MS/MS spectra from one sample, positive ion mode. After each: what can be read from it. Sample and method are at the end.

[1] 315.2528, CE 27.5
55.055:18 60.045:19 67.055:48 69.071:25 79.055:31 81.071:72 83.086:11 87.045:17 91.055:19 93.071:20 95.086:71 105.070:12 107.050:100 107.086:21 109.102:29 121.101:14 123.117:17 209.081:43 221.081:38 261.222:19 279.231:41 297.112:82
Ion C18H35O4+, likely [M+H]+ of C18H34O4; structure open. Confidence 0.82.
Assigned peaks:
  55.055 C4H7+
  67.055 C5H7+
  69.071 C5H9+
  79.055 C6H7+
  81.071 C6H9+
  83.086 C6H11+
  87.045 C4H7O2+
  91.055 C7H7+
  93.071 C7H9+
  95.086 C7H11+
  105.070 C8H9+
  107.050 C7H7O+
  107.086 C8H11+
  109.102 C8H13+
  121.101 C9H13+
  123.117 C9H15+
  261.222 C18H29O+ (loss of 3 H2O)
  279.231 C18H31O2+ (loss of 2 H2O)

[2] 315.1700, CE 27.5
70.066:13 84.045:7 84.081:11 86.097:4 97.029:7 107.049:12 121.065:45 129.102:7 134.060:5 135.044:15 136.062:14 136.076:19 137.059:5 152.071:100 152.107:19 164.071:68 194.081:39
Ion formula probably C18H23N2O3+. Confidence 0.66.
Candidates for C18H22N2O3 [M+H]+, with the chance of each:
  WIN VI, Cc1cc(CCCCCOc2ccc(C3=NCCO3)cc2)on1 (21%)
  other (79%)
Assigned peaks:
  70.066 C4H8N+
  84.045 C4H6NO+
  84.081 C5H10N+
  86.097 C5H12N+
  97.029 C5H5O2+
  107.049 C7H7O+
  121.065 C8H9O+
  129.102 C6H13N2O+
  134.060 C8H8NO+
  135.044 C8H7O2+
  136.076 C8H10NO+
  137.059 C8H9O2+
  152.071 C8H10NO2+
  152.107 C9H14NO+
  164.071 C9H10NO2+
  194.081 C10H12NO3+

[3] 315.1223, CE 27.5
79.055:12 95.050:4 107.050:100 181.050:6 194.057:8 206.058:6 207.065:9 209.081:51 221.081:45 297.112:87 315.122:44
[M+H]+ of C18H18O5; a weak lead is COc1cc(OC)c2c(c1)OCC(Cc1ccccc1O)C2=O or something close to it. Likely class: Homoisoflavonoids. Confidence 0.51.
Candidates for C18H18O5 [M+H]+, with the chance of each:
  COc1cc(OC)c2c(c1)OCC(Cc1ccccc1O)C2=O (35%)
  other (65%)
Assigned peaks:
  79.055 C6H7+
  95.050 C6H7O+
  107.050 C7H7O+
  181.050 C9H9O4+
  207.065 C11H11O4+
  209.081 C11H13O4+
  221.081 C12H13O4+ (loss of C6H6O)
  297.112 C18H17O4+ (loss of H2O)
  315.122 C18H19O5+ precursor

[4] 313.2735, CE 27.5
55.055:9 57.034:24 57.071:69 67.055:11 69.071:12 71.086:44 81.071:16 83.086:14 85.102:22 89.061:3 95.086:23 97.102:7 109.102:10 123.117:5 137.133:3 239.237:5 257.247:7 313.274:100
Probably MG 16:0, C19H38O4, as [M+H-H2O]+. Confidence 0.84.
Assigned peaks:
  55.055 C4H7+
  57.034 C3H5O+
  57.071 C4H9+
  67.055 C5H7+
  69.071 C5H9+
  71.086 C5H11+
  81.071 C6H9+
  83.086 C6H11+
  85.102 C6H13+
  95.086 C7H11+
  97.102 C7H13+
  109.102 C8H13+
  123.117 C9H15+
  137.133 C10H17+
  239.237 C16H31O+ (loss of C3H6O2)
  257.247 C16H33O2+ (loss of C3H4O)
  313.274 C19H37O3+ precursor

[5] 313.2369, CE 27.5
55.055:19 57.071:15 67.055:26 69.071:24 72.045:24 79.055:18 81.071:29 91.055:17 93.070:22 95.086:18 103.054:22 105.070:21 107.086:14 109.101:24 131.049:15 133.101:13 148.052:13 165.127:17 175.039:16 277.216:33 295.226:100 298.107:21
Ion C18H33O4+, likely [M+H]+ of C18H32O4; structure open. Confidence 0.85.
Assigned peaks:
  55.055 C4H7+
  57.071 C4H9+
  67.055 C5H7+
  69.071 C5H9+
  79.055 C6H7+
  81.071 C6H9+
  91.055 C7H7+
  93.070 C7H9+
  95.086 C7H11+
  103.054 C8H7+
  105.070 C8H9+
  107.086 C8H11+
  109.101 C8H13+
  131.049 C9H7O+
  133.101 C10H13+
  165.127 C11H17O+
  277.216 C18H29O2+ (loss of 2 H2O)
  295.226 C18H31O3+ (loss of H2O)

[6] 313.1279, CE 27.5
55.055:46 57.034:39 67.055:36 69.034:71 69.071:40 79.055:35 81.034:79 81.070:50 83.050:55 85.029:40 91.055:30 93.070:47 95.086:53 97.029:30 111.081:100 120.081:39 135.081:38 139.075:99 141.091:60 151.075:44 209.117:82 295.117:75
Precursor loses H2O to 295.117, C6H10O5 to 151.075. By mass alone: 141.091 C8H13O2+, 135.081 C9H11O+, 120.081 C8H10N+, 111.081 C7H11O+, 97.029 C5H5O2+, 95.086 C7H11+, 93.070 C7H9+, 91.055 C7H7+, 83.050 C5H7O+.

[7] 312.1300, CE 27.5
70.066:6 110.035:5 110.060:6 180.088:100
[M+H]+ of C12H17N5O5; probably N2,N2-Dimethylguanosine, CN(C)c1nc2c(ncn2C2OC(CO)C(O)C2O)c(=O)[nH]1 or a near isomer. Likely class: Purine nucleosides. Confidence 0.75.
Candidates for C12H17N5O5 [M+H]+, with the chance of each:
  N2,N2-Dimethylguanosine, CN(C)c1nc2c(ncn2C2OC(CO)C(O)C2O)c(=O)[nH]1 (38%)
  other (62%)
Assigned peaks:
  70.066 C4H8N+
  110.035 C4H4N3O+
  110.060 C6H8NO+
  180.088 C7H10N5O+

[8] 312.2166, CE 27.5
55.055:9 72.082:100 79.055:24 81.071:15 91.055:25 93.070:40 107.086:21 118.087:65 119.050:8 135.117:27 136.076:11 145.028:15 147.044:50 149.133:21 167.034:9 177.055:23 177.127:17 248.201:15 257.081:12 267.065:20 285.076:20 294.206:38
Ion C17H30NO4+, likely [M+H]+ of C17H29NO4; structure open. Likely class: Carboxylic acids and derivatives. Confidence 0.82.
Candidates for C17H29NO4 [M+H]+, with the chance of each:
  CCC=CCC1C(O)CCC1CC(=O)NC(C(=O)O)C(C)C (in silico) (17%)
  other (83%)
Assigned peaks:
  55.055 C4H7+
  72.082 C4H10N+
  79.055 C6H7+
  81.071 C6H9+
  91.055 C7H7+
  93.070 C7H9+
  107.086 C8H11+
  118.087 C5H12NO2+
  119.050 C8H7O+
  135.117 C10H15+
  136.076 C8H10NO+
  145.028 C9H5O2+
  147.044 C9H7O2+
  149.133 C11H17+
  167.034 C8H7O4+
  177.127 C12H17O+
  248.201 C16H26NO+ (loss of CH2O2 + H2O)
  294.206 C17H28NO3+ (loss of H2O)

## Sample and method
Study organism: Portulaca oleracea
Mass spectrometer: Q Exactive
Study: Reference metabolome of Portulaca oleracea, several tissues, redundant spectra removed
